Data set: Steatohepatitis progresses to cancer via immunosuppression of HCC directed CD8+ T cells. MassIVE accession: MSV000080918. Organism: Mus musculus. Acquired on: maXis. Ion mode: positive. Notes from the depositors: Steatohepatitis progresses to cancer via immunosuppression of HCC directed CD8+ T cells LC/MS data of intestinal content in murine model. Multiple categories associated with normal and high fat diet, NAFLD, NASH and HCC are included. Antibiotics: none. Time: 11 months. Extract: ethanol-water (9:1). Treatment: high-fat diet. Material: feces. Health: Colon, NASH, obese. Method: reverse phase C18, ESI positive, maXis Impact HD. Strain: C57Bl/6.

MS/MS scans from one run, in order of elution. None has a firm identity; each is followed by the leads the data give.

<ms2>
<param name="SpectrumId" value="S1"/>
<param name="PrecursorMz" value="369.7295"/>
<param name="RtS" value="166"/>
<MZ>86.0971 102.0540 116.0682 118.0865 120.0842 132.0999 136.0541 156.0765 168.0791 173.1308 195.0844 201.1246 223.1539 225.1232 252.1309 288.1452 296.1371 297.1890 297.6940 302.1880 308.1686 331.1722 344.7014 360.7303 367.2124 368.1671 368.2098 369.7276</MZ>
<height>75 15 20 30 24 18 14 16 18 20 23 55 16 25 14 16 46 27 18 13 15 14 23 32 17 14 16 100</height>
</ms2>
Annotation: Low-mass fragments fit 118.0865 C5H12NO2+, 102.0540 C4H8NO2+, 86.0971 C5H12N+. Commonly read as 86.0971 (leucine or isoleucine immonium), though other structures fit.

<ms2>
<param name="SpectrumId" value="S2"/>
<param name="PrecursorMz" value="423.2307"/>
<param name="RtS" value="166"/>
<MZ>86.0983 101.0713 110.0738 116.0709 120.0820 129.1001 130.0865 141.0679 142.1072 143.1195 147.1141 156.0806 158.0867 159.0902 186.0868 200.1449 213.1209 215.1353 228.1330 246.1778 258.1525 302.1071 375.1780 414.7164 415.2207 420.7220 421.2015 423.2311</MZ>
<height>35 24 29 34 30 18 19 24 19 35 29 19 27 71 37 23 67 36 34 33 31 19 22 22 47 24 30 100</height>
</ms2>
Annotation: Low-mass fragments fit 156.0806 C11H10N+, 116.0709 C5H10NO2+, 101.0713 C4H9N2O+.

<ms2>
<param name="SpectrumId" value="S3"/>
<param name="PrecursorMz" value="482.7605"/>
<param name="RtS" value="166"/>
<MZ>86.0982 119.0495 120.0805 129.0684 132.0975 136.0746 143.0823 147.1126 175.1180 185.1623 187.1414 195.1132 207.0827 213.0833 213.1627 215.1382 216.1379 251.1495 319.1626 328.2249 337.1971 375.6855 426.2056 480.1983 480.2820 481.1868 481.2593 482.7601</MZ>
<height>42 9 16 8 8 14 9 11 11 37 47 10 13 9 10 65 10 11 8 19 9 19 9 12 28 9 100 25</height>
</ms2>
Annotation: Low-mass fragments fit 120.0805 C8H10N+. Commonly read as 120.0805 (phenylalanine immonium), though other structures fit.

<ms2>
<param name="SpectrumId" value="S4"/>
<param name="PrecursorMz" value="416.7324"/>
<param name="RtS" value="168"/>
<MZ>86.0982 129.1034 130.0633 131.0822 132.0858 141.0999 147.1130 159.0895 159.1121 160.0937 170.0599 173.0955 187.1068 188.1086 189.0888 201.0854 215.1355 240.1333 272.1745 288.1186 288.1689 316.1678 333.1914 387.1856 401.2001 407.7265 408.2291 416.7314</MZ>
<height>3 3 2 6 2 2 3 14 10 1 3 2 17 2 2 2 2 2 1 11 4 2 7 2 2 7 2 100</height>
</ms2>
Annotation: Unassigned.

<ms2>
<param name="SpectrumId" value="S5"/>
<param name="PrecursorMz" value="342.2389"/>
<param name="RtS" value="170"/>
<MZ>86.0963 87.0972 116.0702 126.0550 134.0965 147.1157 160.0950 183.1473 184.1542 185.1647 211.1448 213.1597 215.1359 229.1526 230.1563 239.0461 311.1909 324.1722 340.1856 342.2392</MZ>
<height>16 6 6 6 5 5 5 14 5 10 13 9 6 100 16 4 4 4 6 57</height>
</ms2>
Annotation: Best ion formula, uncertain: C17H32N3O4+. A better scan would help confirm this.

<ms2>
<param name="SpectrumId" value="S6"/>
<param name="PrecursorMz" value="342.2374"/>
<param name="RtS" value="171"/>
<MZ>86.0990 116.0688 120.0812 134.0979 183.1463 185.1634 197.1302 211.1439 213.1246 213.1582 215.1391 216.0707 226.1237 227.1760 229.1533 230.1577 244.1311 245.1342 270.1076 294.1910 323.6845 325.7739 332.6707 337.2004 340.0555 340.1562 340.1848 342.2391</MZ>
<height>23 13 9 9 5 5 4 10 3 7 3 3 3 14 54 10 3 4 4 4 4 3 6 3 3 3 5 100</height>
<ion>"" "" "C8H10N+" "" "" "" "" "C11H19N2O2+" "C10H17N2O3+" "C11H21N2O2+" "C10H19N2O3+" "" "" "C12H23N2O2+" "C11H21N2O3+" "" "" "" "" "" "" "" "" "" "" "" "" "precursor"</ion>
</ms2>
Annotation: Ion C17H32N3O4+, likely [M+H]+ of C17H31N3O4; structure open. A better scan would help confirm this.
Candidates for C17H31N3O4 [M+H]+, with the chance of each: diprotin A, CCC(C)C(N)C(=O)N1CCCC1C(=O)NC(C(=O)O)C(C)CC (0.12) | Leu-Pro-Leu, CC(C)CC(N)C(=O)N1CCCC1C(=O)NC(CC(C)C)C(=O)O (0.04) | Leu-Pro-Ile, CCC(C)C(NC(=O)C1CCCN1C(=O)C(N)CC(C)C)C(=O)O (0.04) | Ile-Leu-Pro, CCC(C)C(N)C(=O)NC(CC(C)C)C(=O)N1CCCC1C(=O)O (0.03) | Leu-Leu-Pro, CC(C)CC(N)C(=O)NC(CC(C)C)C(=O)N1CCCC1C(=O)O (0.03) | something else (0.74)

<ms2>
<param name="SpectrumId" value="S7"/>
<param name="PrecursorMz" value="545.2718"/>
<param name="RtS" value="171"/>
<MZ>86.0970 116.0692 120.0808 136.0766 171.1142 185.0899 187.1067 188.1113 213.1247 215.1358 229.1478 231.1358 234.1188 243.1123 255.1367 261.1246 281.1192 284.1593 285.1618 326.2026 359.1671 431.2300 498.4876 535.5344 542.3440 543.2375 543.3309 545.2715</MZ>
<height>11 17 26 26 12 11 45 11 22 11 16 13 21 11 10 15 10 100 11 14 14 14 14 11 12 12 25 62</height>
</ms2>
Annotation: Low-mass fragments fit 136.0766 C8H10NO+, 120.0808 C8H10N+, 86.0970 C5H12N+. Commonly read as 136.0766 (tyrosine immonium), 120.0808 (phenylalanine immonium), though other structures fit.

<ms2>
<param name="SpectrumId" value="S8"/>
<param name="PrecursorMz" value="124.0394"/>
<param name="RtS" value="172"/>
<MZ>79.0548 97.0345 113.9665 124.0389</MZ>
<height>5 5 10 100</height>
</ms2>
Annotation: Best ion formula, uncertain: C6H6NO2+.

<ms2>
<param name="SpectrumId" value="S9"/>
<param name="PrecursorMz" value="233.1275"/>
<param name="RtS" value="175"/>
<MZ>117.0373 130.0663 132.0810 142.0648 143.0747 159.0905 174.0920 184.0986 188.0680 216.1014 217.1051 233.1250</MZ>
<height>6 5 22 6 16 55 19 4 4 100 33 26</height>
<ion>"" "" "C9H10N+ (piece *Cc1c[nH]c2ccccc12)" "C10H8N+" "" "C10H11N2+ tryptophan immonium" "C11H12NO+" "" "" "C13H14NO2+" "" ""</ion>
</ms2>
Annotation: Likely Tryptophan ethyl ester, CCOC(=O)C(N)Cc1c[nH]c2ccccc12 (C13H16N2O2, [M+H]+). Likely class: Carboxylic acids and derivatives.
Candidates for C13H16N2O2 [M+H]+, with the chance of each: Tryptophan ethyl ester, CCOC(=O)C(N)Cc1c[nH]c2ccccc12 (0.82) | something else (0.18)

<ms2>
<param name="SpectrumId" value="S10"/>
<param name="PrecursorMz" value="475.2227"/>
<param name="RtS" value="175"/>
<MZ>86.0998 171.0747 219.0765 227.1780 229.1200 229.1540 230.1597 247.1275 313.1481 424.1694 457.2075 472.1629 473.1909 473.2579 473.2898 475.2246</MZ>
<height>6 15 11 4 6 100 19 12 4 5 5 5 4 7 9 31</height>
<ion>"" "" "C11H11N2O3+" "C17H23+" "" "C11H21N2O3+" "" "" "" "" "" "" "" "" "" "precursor"</ion>
</ms2>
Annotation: Ion C20H35N4O7S+, likely [M+H]+ of C20H34N4O7S; structure open.
Candidates for C20H34N4O7S [M+H]+, with the chance of each: CCC(C)C(NC(=O)C1CCCN1C(=O)C(CCSC)NC(=O)C(N)CC(=O)O)C(=O)O (in silico) (0.09) | CSCCC(NC(=O)C(N)CC(=O)O)C(=O)N1CCCC1C(=O)NC(CC(C)C)C(=O)O (in silico) (0.04) | something else (0.87)

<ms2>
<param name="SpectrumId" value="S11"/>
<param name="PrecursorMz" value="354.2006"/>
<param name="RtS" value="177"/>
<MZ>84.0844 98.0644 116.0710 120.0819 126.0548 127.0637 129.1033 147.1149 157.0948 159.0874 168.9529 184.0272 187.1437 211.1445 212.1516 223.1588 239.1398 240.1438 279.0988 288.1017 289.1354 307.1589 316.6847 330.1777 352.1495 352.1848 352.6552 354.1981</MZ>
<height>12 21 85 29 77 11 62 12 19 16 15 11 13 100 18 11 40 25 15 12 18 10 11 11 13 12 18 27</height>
<ion>"" "" "C5H10NO2+" "" "C6H8NO2+" "" "" "" "" "" "" "" "C9H19N2O2+" "C11H19N2O2+" "" "" "C12H19N2O3+" "" "" "" "" "" "" "" "" "" "" "precursor"</ion>
</ms2>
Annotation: Best ion formula, uncertain: C17H28N3O5+. A better scan would help confirm this.

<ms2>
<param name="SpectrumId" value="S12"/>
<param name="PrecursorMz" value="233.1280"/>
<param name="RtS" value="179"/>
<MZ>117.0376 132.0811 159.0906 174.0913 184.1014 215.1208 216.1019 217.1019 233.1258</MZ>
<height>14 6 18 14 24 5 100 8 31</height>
<ion>"" "C9H10N+" "C10H11N2+" "C11H12NO+" "" "" "C13H14NO2+" "" "precursor"</ion>
</ms2>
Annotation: [M+H]+ of C13H16N2O2; best candidate, uncertain: Tryptophan ethyl ester, CCOC(=O)C(N)Cc1c[nH]c2ccccc12.
Candidates for C13H16N2O2 [M+H]+, with the chance of each: Tryptophan ethyl ester, CCOC(=O)C(N)Cc1c[nH]c2ccccc12 (0.64) | something else (0.36)

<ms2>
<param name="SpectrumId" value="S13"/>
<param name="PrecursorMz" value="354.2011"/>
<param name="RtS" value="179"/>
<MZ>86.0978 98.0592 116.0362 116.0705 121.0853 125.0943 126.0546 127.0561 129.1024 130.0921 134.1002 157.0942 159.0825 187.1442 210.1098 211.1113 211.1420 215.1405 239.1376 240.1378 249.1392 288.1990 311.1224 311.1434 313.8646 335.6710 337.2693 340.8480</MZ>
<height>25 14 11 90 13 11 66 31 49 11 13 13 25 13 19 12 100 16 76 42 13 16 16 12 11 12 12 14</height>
<ion>"" "C5H8NO+" "C7H4N2+•" "C5H10NO2+" "C5H13O3+" "" "C6H8NO2+" "" "C6H13N2O+" "" "" "" "" "C9H19N2O2+" "" "C15H15O+" "" "C13H17N3+•" "C12H19N2O3+" "C16H18NO+" "" "" "" "" "" "" "" ""</ion>
</ms2>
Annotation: Ion C17H28N3O5+, likely [M+H]+ of C17H27N3O5; structure open. A better scan would help confirm this.
Candidates for C17H27N3O5 [M+H]+, with the chance of each: CCC(C)C(NC(=O)C1CCCN1C=O)C(=O)N1CCCC1C(=O)O (in silico) (0.11) | CC(C)CC(NC(=O)C1CCCN1C=O)C(=O)N1CCCC1C(=O)O (in silico) (0.06) | something else (0.83)

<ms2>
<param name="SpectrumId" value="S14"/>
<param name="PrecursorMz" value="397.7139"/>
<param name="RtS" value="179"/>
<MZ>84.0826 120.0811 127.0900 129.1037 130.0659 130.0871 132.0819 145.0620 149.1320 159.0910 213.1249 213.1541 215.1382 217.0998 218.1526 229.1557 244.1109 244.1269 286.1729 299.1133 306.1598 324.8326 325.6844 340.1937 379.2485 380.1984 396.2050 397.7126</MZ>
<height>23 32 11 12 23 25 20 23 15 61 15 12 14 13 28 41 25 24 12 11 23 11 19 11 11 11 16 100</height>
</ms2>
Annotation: Low-mass fragments fit 159.0910 C10H11N2+, 149.1320 C11H17+, 130.0871 C6H12NO2+, 130.0659 C9H8N+, 120.0811 C8H10N+. Commonly read as 159.0910 (tryptophan immonium), 130.0659 (indole methylene), 120.0811 (phenylalanine immonium), though other structures fit.

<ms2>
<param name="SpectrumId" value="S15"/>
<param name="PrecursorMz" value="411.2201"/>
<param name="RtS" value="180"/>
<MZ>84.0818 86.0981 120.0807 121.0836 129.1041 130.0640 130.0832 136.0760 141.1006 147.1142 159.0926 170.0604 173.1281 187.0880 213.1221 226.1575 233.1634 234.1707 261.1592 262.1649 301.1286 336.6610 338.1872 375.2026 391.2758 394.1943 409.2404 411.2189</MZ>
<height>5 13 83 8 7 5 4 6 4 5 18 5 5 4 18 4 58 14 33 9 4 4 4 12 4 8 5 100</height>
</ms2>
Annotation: Ranked ion formulas (unconfirmed): C17H32N4NaO6+ 0.08. Low-mass fragments fit 120.0807 C8H10N+, 84.0818 C5H10N+. Commonly read as 120.0807 (phenylalanine immonium), though other structures fit.

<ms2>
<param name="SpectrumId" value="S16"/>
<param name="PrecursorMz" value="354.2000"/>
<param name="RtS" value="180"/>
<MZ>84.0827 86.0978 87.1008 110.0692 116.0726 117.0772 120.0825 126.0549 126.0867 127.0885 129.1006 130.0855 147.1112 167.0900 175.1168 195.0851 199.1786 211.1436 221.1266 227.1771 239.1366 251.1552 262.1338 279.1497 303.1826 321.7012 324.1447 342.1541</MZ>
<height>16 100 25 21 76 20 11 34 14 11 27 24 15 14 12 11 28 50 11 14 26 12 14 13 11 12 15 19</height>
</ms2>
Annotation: The ion is C17H28N3O5+. A better scan would help confirm this.

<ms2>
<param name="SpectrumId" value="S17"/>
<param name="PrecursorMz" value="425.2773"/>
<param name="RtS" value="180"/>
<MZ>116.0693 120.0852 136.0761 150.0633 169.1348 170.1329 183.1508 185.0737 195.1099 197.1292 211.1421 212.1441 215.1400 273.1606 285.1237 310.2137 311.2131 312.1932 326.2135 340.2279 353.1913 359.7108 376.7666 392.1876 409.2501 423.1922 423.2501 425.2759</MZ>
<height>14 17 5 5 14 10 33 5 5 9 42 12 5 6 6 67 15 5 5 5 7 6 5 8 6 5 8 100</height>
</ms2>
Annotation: Best ion formula, uncertain: C21H37N4O5+. A better scan would help confirm this.

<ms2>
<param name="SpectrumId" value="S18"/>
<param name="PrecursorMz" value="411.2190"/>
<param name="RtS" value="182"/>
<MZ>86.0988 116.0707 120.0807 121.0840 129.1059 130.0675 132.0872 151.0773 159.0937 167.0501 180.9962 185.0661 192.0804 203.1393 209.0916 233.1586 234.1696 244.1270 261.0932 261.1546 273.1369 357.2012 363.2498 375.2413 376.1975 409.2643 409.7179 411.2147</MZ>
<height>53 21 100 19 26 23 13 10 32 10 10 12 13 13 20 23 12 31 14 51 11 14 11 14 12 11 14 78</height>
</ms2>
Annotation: Neutral losses: HCl to 375.2413. Low-mass fragments fit 120.0807 C8H10N+, 116.0707 C5H10NO2+. Commonly read as 120.0807 (phenylalanine immonium), though other structures fit.

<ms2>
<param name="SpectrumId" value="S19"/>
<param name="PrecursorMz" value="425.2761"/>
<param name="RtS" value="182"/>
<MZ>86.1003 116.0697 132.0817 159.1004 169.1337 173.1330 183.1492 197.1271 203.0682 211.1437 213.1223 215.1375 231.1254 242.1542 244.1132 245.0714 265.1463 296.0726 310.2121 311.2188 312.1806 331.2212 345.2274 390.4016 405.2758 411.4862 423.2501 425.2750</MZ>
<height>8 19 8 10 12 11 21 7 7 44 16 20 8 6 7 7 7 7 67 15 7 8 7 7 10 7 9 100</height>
<ion>"" "C5H10NO2+" "C9H10N+" "" "C9H17N2O+" "C13H17+" "C10H19N2O+" "C10H17N2O2+" "C10H9N3O2+•" "C11H19N2O2+" "C10H17N2O3+" "C10H19N2O3+" "" "" "" "" "" "" "C16H28N3O3+" "C16H29N3O3+•" "C16H26NO5+" "C16H31N2O5+" "C19H29N4O2+" "" "" "" "" "precursor"</ion>
</ms2>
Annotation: Best ion formula, uncertain: C21H37N4O5+. A better scan would help confirm this.
